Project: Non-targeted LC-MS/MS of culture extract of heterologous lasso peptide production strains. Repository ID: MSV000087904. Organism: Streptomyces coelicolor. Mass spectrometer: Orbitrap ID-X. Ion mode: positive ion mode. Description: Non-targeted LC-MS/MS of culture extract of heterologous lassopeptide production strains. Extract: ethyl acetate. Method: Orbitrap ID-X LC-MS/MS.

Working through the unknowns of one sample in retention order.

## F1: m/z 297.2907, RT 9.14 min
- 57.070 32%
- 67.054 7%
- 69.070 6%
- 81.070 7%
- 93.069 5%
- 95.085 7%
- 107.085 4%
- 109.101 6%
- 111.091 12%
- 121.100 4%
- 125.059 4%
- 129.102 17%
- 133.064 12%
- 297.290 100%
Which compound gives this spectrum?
Best ion formula, uncertain: C18H37N2O+. Estimated probability 0.63.
Annotated peaks: 57.070 C4H9+ | 67.054 C5H7+ | 69.070 C5H9+ | 81.070 C6H9+ | 93.069 C7H9+ | 95.085 C7H11+ | 107.085 C8H11+ | 109.101 C8H13+ | 111.091 C6H11N2+ | 121.100 C9H13+ | 129.102 C6H13N2O+ | 297.290 precursor

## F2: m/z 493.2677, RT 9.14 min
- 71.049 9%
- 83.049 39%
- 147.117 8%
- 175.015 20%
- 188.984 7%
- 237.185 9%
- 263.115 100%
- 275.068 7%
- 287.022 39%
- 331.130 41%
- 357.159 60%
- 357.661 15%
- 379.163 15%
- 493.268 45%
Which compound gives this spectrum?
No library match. Formula: undetermined. Fragments with one fitting formula: 147.117 C11H15+, 83.049 C5H7O+, 71.049 C4H7O+.

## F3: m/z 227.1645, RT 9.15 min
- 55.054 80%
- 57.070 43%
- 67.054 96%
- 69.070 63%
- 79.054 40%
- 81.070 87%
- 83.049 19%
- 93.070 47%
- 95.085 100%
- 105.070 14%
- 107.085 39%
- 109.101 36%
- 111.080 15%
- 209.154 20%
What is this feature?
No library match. Formula: undetermined. Precursor loses H2O to 209.154. Fragments with one fitting formula: 111.080 C7H11O+, 109.101 C8H13+, 107.085 C8H11+, 95.085 C7H11+, 93.070 C7H9+, 83.049 C5H7O+, 81.070 C6H9+, 79.054 C6H7+, 69.070 C5H9+, 67.054 C5H7+, 57.070 C4H9+, 55.054 C4H7+.

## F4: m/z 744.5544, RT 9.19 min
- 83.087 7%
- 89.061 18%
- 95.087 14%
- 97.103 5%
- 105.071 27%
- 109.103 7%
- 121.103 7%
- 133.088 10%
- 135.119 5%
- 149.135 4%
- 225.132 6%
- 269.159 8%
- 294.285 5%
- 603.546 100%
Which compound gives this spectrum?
Ion C41H79NO8P+, likely [M+NH4]+ of C41H75O8P; structure open. Estimated probability 0.84.
Annotated peaks: 603.546 C36H76O4P+

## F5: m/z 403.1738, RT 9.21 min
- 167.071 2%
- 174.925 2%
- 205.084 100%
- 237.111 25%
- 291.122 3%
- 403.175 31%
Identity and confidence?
Best ion formula, uncertain: C20H28NaO7+. Estimated probability 0.84.
Annotated peaks: 205.084 C10H14NaO3+ | 403.175 precursor

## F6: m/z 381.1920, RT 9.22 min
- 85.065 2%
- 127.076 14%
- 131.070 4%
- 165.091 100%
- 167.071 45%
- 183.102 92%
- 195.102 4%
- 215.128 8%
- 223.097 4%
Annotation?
Best ion formula, uncertain: C20H29O7+. Estimated probability 0.61.
Annotated peaks: 127.076 C7H11O2+ | 165.091 C10H13O2+ | 167.071 C9H11O3+ | 183.102 C10H15O3+ | 215.128 C11H19O4+

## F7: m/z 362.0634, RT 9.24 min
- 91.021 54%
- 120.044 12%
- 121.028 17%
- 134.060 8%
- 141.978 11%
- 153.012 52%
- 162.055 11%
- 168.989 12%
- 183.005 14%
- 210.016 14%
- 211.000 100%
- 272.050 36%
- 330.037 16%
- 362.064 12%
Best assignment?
Ion C16H16N3O3S2+, likely [M+H]+ of C16H15N3O3S2; structure open. Estimated probability 0.83.
Annotated peaks: 91.021 C3H7OS+ | 120.044 C7H6NO+ | 121.028 C7H5O2+ | 134.060 C8H8NO+ | 141.978 C5H4NS2+ | 153.012 C6H5N2OS+ | 162.055 C9H8NO2+ | 168.989 C6H5N2S2+ | 183.005 C7H7N2S2+ | 211.000 C8H7N2OS2+ | 272.050 C15H12O3S+• | 330.037 C15H12N3O2S2+ | 362.064 precursor

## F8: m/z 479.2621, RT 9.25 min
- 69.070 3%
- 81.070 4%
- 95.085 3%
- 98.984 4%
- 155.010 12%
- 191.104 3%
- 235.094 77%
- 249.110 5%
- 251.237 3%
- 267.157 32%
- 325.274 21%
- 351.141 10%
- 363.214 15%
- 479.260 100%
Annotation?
Best ion formula, uncertain: C24H40NaO8+. Estimated probability 0.82.
Annotated peaks: 69.070 C5H9+ | 81.070 C6H9+ | 235.094 C11H16NaO4+ | 249.110 C12H18NaO4+ | 267.157 C13H24NaO4+ | 325.274 C20H37O3+ | 351.141 C16H24NaO7+ | 363.214 C19H32NaO5+ | 479.260 precursor

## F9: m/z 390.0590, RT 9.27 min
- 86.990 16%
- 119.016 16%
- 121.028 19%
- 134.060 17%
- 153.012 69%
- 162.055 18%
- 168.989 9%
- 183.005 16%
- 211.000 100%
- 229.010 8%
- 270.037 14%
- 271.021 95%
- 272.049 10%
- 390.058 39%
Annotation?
Ion C17H16N3O4S2+, likely [M+H]+ of C17H15N3O4S2; structure open. Estimated probability 0.74.
Chance of each structure for C17H15N3O4S2 [M+H]+: COC(=O)C1CSC(c2csc(C3COC(c4ccccc4O)=N3)n2)=N1 (in silico), p=12% | none of these, p=88%
Annotated peaks: 86.990 C3H3OS+ | 119.016 C4H7O2S+ | 121.028 C7H5O2+ | 134.060 C8H8NO+ | 153.012 C6H5N2OS+ | 162.055 C9H8NO2+ | 168.989 C6H5N2S2+ | 183.005 C7H7N2S2+ | 211.000 C8H7N2OS2+ | 270.037 C10H12N3O2S2+ | 271.021 C10H11N2O3S2+ | 272.049 C13H10N3O2S+ | 390.058 precursor

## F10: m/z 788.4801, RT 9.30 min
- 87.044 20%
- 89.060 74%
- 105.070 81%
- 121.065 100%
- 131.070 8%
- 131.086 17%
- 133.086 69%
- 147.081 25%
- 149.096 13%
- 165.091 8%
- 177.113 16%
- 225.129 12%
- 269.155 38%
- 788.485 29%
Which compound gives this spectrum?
Ion C40H70NO14+, likely [M+NH4]+ of C40H66O14; structure open. Estimated probability 0.80.
Annotated peaks: 87.044 C4H7O2+ | 89.060 C4H9O2+ | 105.070 C8H9+ | 121.065 C8H9O+ | 131.070 C6H11O3+ | 131.086 C10H11+ | 133.086 C6H13O3+ | 147.081 C10H11O+ | 149.096 C10H13O+ | 165.091 C10H13O2+ | 177.113 C8H17O4+ | 788.485 precursor

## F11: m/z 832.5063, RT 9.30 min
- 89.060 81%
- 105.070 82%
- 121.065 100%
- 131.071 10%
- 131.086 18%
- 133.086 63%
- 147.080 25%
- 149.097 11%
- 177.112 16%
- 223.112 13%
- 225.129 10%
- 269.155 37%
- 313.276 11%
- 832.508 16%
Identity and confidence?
Ion C42H74NO15+, likely [M+NH4]+ of C42H70O15; structure open. Estimated probability 0.82.
Annotated peaks: 89.060 C4H9O2+ | 105.070 C8H9+ | 121.065 C8H9O+ | 131.071 C6H11O3+ | 131.086 C10H11+ | 133.086 C6H13O3+ | 147.080 C10H11O+ | 149.097 C10H13O+ | 177.112 C8H17O4+ | 223.112 C16H15O+ | 313.276 C22H35N+• | 832.508 precursor

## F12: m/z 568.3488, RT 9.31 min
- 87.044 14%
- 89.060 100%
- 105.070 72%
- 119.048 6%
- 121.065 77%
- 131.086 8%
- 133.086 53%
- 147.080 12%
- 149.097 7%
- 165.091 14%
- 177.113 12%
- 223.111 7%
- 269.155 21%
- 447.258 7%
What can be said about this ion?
Ion C30H50NO9+, likely [M+NH4]+ of C30H46O9; structure open. Estimated probability 0.88.
Chance of each structure for C30H46O9 [M+NH4]+: CC(c1ccccc1)c1ccc(OCCOCCOCCOCCOCCOCCOCCOCCO)cc1 (in silico), p=10% | none of these, p=90%
Annotated peaks: 87.044 C4H7O2+ | 89.060 C4H9O2+ | 105.070 C8H9+ | 119.048 C8H7O+ | 121.065 C8H9O+ | 131.086 C10H11+ | 133.086 C6H13O3+ | 147.080 C10H11O+ | 149.097 C10H13O+ | 165.091 C10H13O2+ | 177.113 C8H17O4+ | 223.111 C16H15O+ | 447.258 C22H39O9+

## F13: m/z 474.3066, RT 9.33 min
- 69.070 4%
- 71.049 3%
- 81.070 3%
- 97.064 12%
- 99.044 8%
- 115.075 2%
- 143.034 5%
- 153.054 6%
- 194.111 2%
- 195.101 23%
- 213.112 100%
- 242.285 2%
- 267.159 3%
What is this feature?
Best ion formula, uncertain: C24H44NO8+. Another ion of the same compound would help confirm this. Estimated probability 0.80.
Annotated peaks: 97.064 C6H9O+ | 99.044 C5H7O2+ | 143.034 C6H7O4+ | 153.054 C8H9O3+ | 195.101 C11H15O3+ | 213.112 C11H17O4+

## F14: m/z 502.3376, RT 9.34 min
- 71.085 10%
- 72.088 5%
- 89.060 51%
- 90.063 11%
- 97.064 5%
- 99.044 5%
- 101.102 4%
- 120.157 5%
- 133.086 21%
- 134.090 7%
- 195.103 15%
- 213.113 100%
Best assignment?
Best ion formula, uncertain: C22H44N7O6+. The call may need more than this one scan. Estimated probability 0.60.
Annotated peaks: 71.085 C5H11+ | 97.064 C6H9O+ | 99.044 C5H7O2+

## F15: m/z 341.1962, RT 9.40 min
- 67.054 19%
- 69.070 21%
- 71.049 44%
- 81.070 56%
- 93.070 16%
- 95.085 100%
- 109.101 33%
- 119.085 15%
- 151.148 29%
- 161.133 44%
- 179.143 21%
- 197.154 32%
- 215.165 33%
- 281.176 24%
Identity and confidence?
Ion C18H29O6+, likely [M+H]+ of C18H28O6; structure open. Estimated probability 0.84.
Annotated peaks: 67.054 C5H7+ | 69.070 C5H9+ | 71.049 C4H7O+ | 81.070 C6H9+ | 93.070 C7H9+ | 95.085 C7H11+ | 109.101 C8H13+ | 119.085 C9H11+ | 151.148 C11H19+ | 161.133 C12H17+ | 179.143 C12H19O+ | 197.154 C12H21O2+ | 215.165 C12H23O3+

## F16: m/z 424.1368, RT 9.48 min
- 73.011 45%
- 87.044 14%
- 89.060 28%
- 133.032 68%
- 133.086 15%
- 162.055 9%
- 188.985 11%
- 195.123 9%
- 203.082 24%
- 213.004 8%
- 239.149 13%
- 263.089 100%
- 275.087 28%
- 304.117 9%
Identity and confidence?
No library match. Formula: undetermined. Fragments with one fitting formula: 133.086 C6H13O3+, 89.060 C4H9O2+, 87.044 C4H7O2+.

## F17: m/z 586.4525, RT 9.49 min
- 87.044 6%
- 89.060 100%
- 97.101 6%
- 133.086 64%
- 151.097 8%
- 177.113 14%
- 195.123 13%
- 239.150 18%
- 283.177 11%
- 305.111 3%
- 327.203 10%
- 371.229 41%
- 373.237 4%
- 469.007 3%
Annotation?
Ion C29H64NO10+, likely [M+NH4]+ of C29H60O10; structure open. Estimated probability 0.84.
Annotated peaks: 87.044 C4H7O2+ | 89.060 C4H9O2+ | 97.101 C7H13+ | 133.086 C6H13O3+ | 151.097 C6H15O4+ | 177.113 C8H17O4+ | 195.123 C8H19O5+ | 283.177 C15H25NO4+•

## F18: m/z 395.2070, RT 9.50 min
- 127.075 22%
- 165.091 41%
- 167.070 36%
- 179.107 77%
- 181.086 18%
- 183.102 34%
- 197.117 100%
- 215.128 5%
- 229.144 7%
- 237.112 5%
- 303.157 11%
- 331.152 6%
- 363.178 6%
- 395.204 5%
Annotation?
Best ion formula, uncertain: C21H31O7+. Estimated probability 0.64.
Annotated peaks: 127.075 C7H11O2+ | 165.091 C10H13O2+ | 167.070 C9H11O3+ | 179.107 C11H15O2+ | 181.086 C10H13O3+ | 183.102 C10H15O3+ | 197.117 C11H17O3+ | 215.128 C11H19O4+ | 229.144 C12H21O4+ | 237.112 C13H17O4+ | 395.204 precursor

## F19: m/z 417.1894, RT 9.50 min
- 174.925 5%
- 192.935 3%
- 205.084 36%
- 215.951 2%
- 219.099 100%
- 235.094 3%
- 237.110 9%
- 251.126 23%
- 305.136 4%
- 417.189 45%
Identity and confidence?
Best ion formula, uncertain: C21H30NaO7+. Estimated probability 0.88.
Annotated peaks: 205.084 C10H14NaO3+ | 219.099 C11H16NaO3+ | 237.110 C11H18NaO4+ | 251.126 C12H20NaO4+ | 417.189 precursor

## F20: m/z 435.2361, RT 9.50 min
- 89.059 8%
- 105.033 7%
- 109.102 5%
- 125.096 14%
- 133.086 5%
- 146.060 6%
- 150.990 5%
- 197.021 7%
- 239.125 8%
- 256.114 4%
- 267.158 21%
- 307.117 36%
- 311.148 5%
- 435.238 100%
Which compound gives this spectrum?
Best ion formula, uncertain: C22H36NaO7+. A better scan would help confirm this. Estimated probability 0.75.
Annotated peaks: 89.059 C4H9O2+ | 105.033 C7H5O+ | 109.102 C8H13+ | 125.096 C8H13O+ | 133.086 C6H13O3+ | 239.125 C11H20NaO4+ | 267.158 C15H23O4+ | 311.148 C16H23O6+ | 435.238 precursor

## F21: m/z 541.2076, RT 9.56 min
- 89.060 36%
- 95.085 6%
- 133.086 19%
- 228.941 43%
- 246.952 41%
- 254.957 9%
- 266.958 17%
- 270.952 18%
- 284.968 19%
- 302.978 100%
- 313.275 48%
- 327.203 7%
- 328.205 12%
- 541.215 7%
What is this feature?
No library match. Formula: undetermined. Fragments with one fitting formula: 133.086 C6H13O3+, 95.085 C7H11+, 89.060 C4H9O2+.

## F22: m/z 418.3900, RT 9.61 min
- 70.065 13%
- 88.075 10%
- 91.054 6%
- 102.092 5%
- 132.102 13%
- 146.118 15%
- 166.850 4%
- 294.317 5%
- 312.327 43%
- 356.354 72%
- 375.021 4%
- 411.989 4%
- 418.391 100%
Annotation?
Composition C24H52NO4+; not identified further.

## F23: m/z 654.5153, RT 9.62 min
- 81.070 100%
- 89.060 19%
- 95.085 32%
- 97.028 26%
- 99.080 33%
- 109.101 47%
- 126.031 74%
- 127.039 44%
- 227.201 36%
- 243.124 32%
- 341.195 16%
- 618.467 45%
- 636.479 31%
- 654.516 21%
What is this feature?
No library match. Formula: undetermined. Fragments with one fitting formula: 127.039 C6H7O3+, 109.101 C8H13+, 99.080 C6H11O+, 97.028 C5H5O2+, 95.085 C7H11+, 89.060 C4H9O2+, 81.070 C6H9+.

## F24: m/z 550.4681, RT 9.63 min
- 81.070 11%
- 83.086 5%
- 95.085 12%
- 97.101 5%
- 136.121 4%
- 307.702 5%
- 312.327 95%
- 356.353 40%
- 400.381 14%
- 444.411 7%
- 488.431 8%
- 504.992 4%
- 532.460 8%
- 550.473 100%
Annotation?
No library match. Formula: undetermined. Fragments with one fitting formula: 97.101 C7H13+, 95.085 C7H11+, 83.086 C6H11+, 81.070 C6H9+.

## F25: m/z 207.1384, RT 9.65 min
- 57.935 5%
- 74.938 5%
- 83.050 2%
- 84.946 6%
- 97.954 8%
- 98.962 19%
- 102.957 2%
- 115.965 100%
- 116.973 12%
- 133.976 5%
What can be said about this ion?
Composition C13H19O2+; not identified further. Another ion of the same compound would help confirm this. Some main peaks are unassigned, so the spectrum may be mixed.

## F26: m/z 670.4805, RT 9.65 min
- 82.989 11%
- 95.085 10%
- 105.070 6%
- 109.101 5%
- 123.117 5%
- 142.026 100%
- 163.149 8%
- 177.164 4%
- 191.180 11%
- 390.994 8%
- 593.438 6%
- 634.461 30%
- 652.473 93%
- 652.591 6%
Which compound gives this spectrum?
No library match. Formula: undetermined. Fragments with one fitting formula: 109.101 C8H13+, 105.070 C8H9+, 95.085 C7H11+.

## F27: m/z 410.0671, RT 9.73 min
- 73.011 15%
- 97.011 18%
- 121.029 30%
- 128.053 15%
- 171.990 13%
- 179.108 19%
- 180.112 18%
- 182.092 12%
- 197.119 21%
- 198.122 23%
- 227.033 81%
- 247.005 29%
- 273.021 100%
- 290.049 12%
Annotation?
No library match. Formula: undetermined.

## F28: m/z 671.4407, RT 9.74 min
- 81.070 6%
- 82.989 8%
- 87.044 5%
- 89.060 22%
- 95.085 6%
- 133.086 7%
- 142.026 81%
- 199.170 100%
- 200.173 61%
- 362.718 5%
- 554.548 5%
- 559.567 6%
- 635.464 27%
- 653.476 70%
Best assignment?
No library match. Formula: undetermined. Fragments with one fitting formula: 133.086 C6H13O3+, 95.085 C7H11+, 89.060 C4H9O2+, 87.044 C4H7O2+, 81.070 C6H9+.

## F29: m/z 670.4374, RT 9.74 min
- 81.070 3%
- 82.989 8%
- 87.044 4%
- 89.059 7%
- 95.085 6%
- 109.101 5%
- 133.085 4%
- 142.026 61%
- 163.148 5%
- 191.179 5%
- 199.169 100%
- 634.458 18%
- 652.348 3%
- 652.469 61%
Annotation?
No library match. Formula: undetermined. Precursor loses HCl to 634.458. Fragments with one fitting formula: 163.148 C12H19+, 109.101 C8H13+, 95.085 C7H11+, 89.059 C4H9O2+.
